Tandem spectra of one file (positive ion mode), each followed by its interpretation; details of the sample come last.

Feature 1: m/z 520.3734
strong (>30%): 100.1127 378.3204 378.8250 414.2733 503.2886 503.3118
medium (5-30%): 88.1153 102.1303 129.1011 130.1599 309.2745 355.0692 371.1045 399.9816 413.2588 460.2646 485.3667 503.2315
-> By mass alone: 130.1599 C8H20N+, 100.1127 C6H14N+. Formula: undetermined. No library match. RT 205 s.

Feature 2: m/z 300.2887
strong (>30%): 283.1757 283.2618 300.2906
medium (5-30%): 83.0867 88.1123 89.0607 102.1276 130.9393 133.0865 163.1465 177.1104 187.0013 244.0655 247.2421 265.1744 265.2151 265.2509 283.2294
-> The ion is C18H38NO2+. Estimated probability 1.00. RT 204 s.
Annotated peaks: 300.2906 C18H38NO2+ precursor | 283.2618 C18H35O2+ loss of NH3 | 265.2509 C18H33O+ loss of H2O + NH3 | 247.2421 C18H31+ loss of 2 H2O + NH3 | 83.0867 C6H11+

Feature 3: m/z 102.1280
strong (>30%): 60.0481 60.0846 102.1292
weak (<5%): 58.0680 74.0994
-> Tentative composition C6H16N+. RT 257 s.

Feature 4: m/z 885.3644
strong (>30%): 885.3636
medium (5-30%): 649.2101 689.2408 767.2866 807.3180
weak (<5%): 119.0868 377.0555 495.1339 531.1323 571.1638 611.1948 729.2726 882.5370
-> Precursor loses C6H6 to 807.3180. By mass alone: 119.0868 C9H11+. Formula: undetermined. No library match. RT 245 s.

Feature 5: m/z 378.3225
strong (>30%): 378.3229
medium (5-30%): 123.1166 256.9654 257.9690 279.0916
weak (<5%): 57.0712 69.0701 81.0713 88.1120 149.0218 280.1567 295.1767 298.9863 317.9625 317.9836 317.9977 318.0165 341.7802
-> By mass alone: 123.1166 C9H15+, 88.1120 C5H14N+, 81.0713 C6H9+, 69.0701 C5H9+, 57.0712 C4H9+. Formula: undetermined. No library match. RT 206 s.

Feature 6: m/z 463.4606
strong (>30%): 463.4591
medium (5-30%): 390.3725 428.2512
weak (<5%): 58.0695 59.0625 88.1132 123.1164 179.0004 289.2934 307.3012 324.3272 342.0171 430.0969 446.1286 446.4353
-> Precursor loses NH3 to 446.4353. By mass alone: 88.1132 C5H14N+. Formula: undetermined. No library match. RT 269 s.

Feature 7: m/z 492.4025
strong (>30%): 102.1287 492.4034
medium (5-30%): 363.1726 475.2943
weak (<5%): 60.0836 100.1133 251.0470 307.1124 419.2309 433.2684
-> Tentative composition C30H54NO4+. A better scan would help confirm this. Estimated probability 0.78. RT 202 s.

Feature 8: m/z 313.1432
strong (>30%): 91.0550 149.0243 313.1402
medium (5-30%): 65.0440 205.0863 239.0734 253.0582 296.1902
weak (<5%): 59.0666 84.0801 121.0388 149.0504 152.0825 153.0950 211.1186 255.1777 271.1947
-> Likely Benzyl butyl phthalate, CCCCOC(=O)c1ccccc1C(=O)OCc1ccccc1 or a close isomer (C19H20O4, [M+H]+). Likely class: Benzene and substituted derivatives. A better scan would help confirm this. Estimated probability 0.78. RT 258 s.
Possible structures for C19H20O4 [M+H]+ (probability): 0.78 Benzyl butyl phthalate, CCCCOC(=O)c1ccccc1C(=O)OCc1ccccc1 | 0.22 none of these
Annotated peaks: 313.1402 C19H21O4+ precursor | 205.0863 C12H13O3+ | 149.0243 C8H5O3+ | 91.0550 C7H7+

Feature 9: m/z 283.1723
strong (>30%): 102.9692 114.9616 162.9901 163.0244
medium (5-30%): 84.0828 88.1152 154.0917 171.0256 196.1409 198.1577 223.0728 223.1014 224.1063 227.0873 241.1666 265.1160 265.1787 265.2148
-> Tentative composition C12H27O7+. Possibly formed in the source. Much of the strong signal is not assigned to this ion. RT 265 s.

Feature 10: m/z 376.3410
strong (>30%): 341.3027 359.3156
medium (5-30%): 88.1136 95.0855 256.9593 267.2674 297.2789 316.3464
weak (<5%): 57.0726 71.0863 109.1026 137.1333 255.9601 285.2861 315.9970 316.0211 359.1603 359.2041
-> C21H46NO4+; most likely C21H42O4 as [M+NH4]+. No structure assigned. Likely class: Glycerolipids. Estimated probability 0.97. RT 216 s.
Annotated peaks: 359.3156 C21H43O4+ loss of NH3 | 341.3027 C21H41O3+ loss of H2O + NH3 | 297.2789 C19H37O2+ loss of C2H9NO2 | 267.2674 C18H35O+ | 137.1333 C10H17+ | 95.0855 C7H11+

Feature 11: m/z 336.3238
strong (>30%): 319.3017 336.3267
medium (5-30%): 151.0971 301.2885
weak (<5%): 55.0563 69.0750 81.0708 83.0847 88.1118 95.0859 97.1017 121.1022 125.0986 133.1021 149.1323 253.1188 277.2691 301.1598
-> Tentative composition C22H42NO+. Estimated probability 0.77. RT 229 s.
Annotated peaks: 336.3267 C22H42NO+ precursor | 319.3017 C22H39O+ loss of NH3 | 301.2885 C22H37+ loss of H2O + NH3 | 149.1323 C11H17+ | 133.1021 C10H13+ | 121.1022 C9H13+ | 97.1017 C7H13+ | 95.0859 C7H11+ | 88.1118 C5H14N+ | 83.0847 C6H11+ | 81.0708 C6H9+

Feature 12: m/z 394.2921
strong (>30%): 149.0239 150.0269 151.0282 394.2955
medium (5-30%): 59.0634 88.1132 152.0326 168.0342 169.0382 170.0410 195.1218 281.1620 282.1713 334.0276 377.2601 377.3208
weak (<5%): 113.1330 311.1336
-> By mass alone: 113.1330 C8H17+, 88.1132 C5H14N+. Formula: undetermined. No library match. RT 230 s.

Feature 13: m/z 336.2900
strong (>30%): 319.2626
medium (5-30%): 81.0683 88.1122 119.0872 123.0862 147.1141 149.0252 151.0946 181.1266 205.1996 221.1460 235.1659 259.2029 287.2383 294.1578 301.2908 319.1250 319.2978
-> Tentative composition C21H38NO2+. RT 239 s.

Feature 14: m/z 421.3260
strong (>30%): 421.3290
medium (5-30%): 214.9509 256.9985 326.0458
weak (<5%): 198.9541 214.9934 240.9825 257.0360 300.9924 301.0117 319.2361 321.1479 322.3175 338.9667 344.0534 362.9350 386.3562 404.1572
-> Tentative composition C24H46NaO4+. Another ion of the same compound would help confirm this. RT 224 s.

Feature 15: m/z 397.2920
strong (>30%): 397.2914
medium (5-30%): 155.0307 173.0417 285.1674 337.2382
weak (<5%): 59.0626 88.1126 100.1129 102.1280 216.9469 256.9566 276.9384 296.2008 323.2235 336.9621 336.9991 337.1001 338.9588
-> By mass alone: 100.1129 C6H14N+, 88.1126 C5H14N+. Formula: undetermined. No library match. RT 220 s.

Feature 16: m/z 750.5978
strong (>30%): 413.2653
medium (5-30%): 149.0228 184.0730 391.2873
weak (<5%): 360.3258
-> Formula candidates: C41H85NO8P+ (100% of fragment height); C48H80NO5+ (100% of fragment height). If right, neutral C41H84NO8P, [M+H]+. Assuming C41H85NO8P+: fragment formulas: 413.2653 C19H42O7P+, 184.0730 C5H15NO4P+, 149.0228 C8H5O3+. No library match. RT 271 s.

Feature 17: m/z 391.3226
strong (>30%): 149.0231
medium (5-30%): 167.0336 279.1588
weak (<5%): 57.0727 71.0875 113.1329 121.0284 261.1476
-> C25H43O3+; most likely C25H42O3 as [M+H]+. No structure assigned. RT 217 s.

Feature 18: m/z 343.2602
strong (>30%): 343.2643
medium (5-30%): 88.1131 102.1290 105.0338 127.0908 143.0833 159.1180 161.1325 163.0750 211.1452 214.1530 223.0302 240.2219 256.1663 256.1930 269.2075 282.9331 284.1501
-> By mass alone: 161.1325 C12H17+, 102.1290 C6H16N+, 88.1131 C5H14N+. Formula: undetermined. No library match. RT 229 s.

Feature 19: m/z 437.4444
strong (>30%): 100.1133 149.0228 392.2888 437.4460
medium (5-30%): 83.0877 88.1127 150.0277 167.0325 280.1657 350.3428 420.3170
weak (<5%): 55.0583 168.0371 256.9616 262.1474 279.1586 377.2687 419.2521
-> C28H57N2O+; most likely C28H56N2O as [M+H]+. No structure assigned. RT 273 s.

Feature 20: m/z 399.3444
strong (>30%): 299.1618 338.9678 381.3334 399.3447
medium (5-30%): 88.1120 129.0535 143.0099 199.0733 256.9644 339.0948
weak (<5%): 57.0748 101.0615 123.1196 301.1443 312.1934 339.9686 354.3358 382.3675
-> Precursor loses H2O to 381.3334. By mass alone: 88.1120 C5H14N+. Formula: undetermined. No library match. RT 231 s.

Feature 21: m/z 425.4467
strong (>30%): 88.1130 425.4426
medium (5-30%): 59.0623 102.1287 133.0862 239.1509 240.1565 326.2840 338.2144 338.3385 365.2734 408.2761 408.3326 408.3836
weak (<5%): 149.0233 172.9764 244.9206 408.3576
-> By mass alone: 102.1287 C6H16N+, 88.1130 C5H14N+. Formula: undetermined. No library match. RT 252 s.

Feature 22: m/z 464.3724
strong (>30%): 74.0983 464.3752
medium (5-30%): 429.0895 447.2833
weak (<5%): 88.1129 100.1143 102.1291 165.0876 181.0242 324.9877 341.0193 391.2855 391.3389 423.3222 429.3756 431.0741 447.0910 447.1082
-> Tentative composition C28H50NO4+. A better scan would help confirm this. RT 217 s.

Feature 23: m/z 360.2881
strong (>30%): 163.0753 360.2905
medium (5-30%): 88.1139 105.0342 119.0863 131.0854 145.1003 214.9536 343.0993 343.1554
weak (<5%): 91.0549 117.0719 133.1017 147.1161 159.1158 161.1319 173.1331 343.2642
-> Tentative composition C23H38NO2+. A better scan would help confirm this. Estimated probability 0.76. RT 223 s.
Annotated peaks: 360.2905 C23H38NO2+ precursor | 343.2642 C23H35O2+ loss of NH3 | 173.1331 C13H17+ | 163.0753 C10H11O2+ | 161.1319 C12H17+ | 159.1158 C12H15+ | 147.1161 C11H15+ | 145.1003 C11H13+ | 133.1017 C10H13+ | 131.0854 C10H11+ | 119.0863 C9H11+ | 105.0342 C7H5O+ | 91.0549 C7H7+

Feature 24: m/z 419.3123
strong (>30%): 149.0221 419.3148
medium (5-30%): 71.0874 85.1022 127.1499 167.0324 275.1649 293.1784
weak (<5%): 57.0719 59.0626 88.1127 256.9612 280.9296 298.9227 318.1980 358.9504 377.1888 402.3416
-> C26H43O4+; most likely C26H42O4 as [M+H]+. No structure assigned. Likely class: Benzene and substituted derivatives. A better scan would help confirm this. Estimated probability 0.75. RT 266 s.
Possible structures for C26H42O4 [M+H]+ (probability): 0.11 Diisononyl phthalate, CC(C)CCCCCCOC(=O)c1ccccc1C(=O)OCCCCCCC(C)C | 0.05 Dinonyl phthalate, CCCCCCCCCOC(=O)c1ccccc1C(=O)OCCCCCCCCC | 0.03 CCCC(C)(C)CCCOC(=O)c1ccccc1C(=O)OCCCC(C)CC(C)C | 0.81 none of these
Annotated peaks: 419.3148 C26H43O4+ precursor | 275.1649 C17H23O3+ | 149.0221 C8H5O3+ | 85.1022 C6H13+

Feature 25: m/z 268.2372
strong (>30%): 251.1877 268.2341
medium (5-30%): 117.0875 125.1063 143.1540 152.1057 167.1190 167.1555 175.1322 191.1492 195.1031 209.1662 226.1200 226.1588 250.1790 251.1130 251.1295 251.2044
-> Precursor loses C3H9N to 209.1662. By mass alone: 167.1190 C9H15N2O+, 143.1540 C8H19N2+. Formula: undetermined. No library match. RT 208 s.

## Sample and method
Run type: pooled QC
Study: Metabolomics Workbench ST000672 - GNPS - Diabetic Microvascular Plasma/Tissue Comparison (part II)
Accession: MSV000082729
